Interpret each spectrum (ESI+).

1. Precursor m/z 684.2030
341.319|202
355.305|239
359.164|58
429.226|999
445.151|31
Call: Likely siloxane background ion. This scan alone may not settle the call. Retention time: 1311 s.

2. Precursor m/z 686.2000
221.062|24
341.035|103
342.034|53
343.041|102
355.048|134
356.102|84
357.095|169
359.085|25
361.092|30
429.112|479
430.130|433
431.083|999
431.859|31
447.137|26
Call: Likely siloxane background ion. This scan alone may not settle the call. Retention time: 1312 s.

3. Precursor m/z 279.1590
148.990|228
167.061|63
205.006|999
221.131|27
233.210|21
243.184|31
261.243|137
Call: Composition C16H23O4+; not identified further. This scan alone may not settle the call. Some main peaks are unassigned, so the spectrum may be mixed. Retention time: 1318 s.

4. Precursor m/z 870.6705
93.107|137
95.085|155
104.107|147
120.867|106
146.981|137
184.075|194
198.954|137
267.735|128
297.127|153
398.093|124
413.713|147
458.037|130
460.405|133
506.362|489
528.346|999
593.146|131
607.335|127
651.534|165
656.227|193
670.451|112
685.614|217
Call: Low-mass fragments fit 104.107 C5H14NO+, 95.085 C7H11+. Retention time: 1320 s.

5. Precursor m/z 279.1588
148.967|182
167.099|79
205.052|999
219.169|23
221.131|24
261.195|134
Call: Composition C16H23O4+; not identified further. This scan alone may not settle the call. Some main peaks are unassigned, so the spectrum may be mixed. Retention time: 1327 s.

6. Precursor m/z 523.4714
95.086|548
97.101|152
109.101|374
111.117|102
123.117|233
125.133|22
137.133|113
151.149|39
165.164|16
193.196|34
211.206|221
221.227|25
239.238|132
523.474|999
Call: Tentative composition C33H63O4+. Retention time: 1330 s.
Annotated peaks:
95.086 C7H11+
97.101 C7H13+
109.101 C8H13+
111.117 C8H15+
123.117 C9H15+
137.133 C10H17+
151.149 C11H19+
193.196 C14H25+
211.206 C14H27O+
221.227 C16H29+
239.238 C16H31O+
523.474 C33H63O4+ (precursor)

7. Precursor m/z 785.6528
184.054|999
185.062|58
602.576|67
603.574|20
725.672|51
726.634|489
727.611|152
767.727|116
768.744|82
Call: Tentative composition C45H90N2O6P+. This scan alone may not settle the call. Some main peaks are unassigned, so the spectrum may be mixed. Retention time: 1331 s.

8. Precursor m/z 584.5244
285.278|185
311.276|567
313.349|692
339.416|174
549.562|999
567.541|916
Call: Tentative composition C35H70NO5+. Some main peaks are unassigned, so the spectrum may be mixed. Retention time: 1338 s.

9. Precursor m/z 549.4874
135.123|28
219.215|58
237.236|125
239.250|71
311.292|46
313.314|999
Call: Composition C35H65O4+; not identified further. This scan alone may not settle the call. Some main peaks are unassigned, so the spectrum may be mixed. Retention time: 1345 s.

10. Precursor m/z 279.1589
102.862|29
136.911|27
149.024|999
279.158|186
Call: C16H23O4+; most likely C16H22O4 as [M+H]+. No structure assigned. Retention time: 1346 s.
Annotated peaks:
149.024 C8H5O3+
279.158 C16H23O4+ (precursor)
Ranked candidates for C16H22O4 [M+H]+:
Dibutyl phthalate, CCCCOC(=O)c1ccccc1C(=O)OCCCC (0.27)
Octyl hydrogen phthalate, CCCCCCCCOC(=O)c1ccccc1C(=O)O (0.08)
Diisobutyl phthalate, CC(C)COC(=O)c1ccccc1C(=O)OCC(C)C (0.06)
none of these (0.59)

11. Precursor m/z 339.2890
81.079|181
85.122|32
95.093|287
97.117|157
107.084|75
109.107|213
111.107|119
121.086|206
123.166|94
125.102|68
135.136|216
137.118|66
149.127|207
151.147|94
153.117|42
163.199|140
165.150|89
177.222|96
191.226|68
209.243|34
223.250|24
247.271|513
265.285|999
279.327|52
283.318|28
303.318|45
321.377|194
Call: Composition C21H39O3+; not identified further. This scan alone may not settle the call. Some main peaks are unassigned, so the spectrum may be mixed. Retention time: 1351 s.

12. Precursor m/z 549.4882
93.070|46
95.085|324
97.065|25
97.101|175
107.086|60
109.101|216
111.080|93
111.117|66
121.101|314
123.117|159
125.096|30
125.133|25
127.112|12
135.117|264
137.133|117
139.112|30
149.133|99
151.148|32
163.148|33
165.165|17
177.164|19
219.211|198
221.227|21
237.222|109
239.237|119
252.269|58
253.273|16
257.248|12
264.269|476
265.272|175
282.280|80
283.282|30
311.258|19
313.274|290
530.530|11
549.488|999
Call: Composition C35H65O4+; not identified further. Retention time: 1353 s.
Annotated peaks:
93.070 C7H9+
95.085 C7H11+
97.065 C6H9O+
97.101 C7H13+
107.086 C8H11+
109.101 C8H13+
111.080 C7H11O+
111.117 C8H15+
121.101 C9H13+
123.117 C9H15+
125.096 C8H13O+
125.133 C9H17+
135.117 C10H15+
137.133 C10H17+
139.112 C9H15O+
149.133 C11H17+
151.148 C11H19+
163.148 C12H19+
177.164 C13H21+
219.211 C16H27+
221.227 C16H29+
237.222 C16H29O+
239.237 C16H31O+
313.274 C19H37O3+
549.488 C35H65O4+ (precursor)

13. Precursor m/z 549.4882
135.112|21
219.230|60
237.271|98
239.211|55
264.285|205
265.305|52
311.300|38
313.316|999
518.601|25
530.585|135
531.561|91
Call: Composition C35H65O4+; not identified further. This scan alone may not settle the call. Some main peaks are unassigned, so the spectrum may be mixed. Retention time: 1353 s.

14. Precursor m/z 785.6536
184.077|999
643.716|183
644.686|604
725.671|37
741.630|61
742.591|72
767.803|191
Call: Tentative composition C45H90N2O6P+. Retention time: 1353 s.

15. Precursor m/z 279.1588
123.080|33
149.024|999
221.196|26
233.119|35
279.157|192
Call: C16H23O4+; most likely C16H22O4 as [M+H]+. No structure assigned. Likely class: Benzene and substituted derivatives. Retention time: 1356 s.
Annotated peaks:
149.024 C8H5O3+
279.157 C16H23O4+ (precursor)
Ranked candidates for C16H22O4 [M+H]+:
Dibutyl phthalate, CCCCOC(=O)c1ccccc1C(=O)OCCCC (0.30)
Diisobutyl phthalate, CC(C)COC(=O)c1ccccc1C(=O)OCC(C)C (0.11)
Octyl hydrogen phthalate, CCCCCCCCOC(=O)c1ccccc1C(=O)O (0.08)
Butyl isobutyl phthalate, CCCCOC(=O)c1ccccc1C(=O)OCC(C)C (0.03)
none of these (0.48)

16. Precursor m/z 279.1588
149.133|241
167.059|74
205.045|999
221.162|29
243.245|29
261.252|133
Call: Composition C16H23O4+; not identified further. This scan alone may not settle the call. Some main peaks are unassigned, so the spectrum may be mixed. Retention time: 1356 s.

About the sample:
Sample origin: Homo sapiens
MS platform: LTQ Orbitrap Velos
Preparation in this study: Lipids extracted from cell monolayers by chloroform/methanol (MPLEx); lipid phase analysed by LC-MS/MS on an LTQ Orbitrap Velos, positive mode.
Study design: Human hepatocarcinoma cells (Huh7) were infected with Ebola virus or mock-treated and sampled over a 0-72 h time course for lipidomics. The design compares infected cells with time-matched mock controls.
Time: 48 h
Treatment: Ebola virus infection
Extract: chloroform/methanol lipid phase (MPLEx)
Material: hepatocarcinoma cell line cells
Method: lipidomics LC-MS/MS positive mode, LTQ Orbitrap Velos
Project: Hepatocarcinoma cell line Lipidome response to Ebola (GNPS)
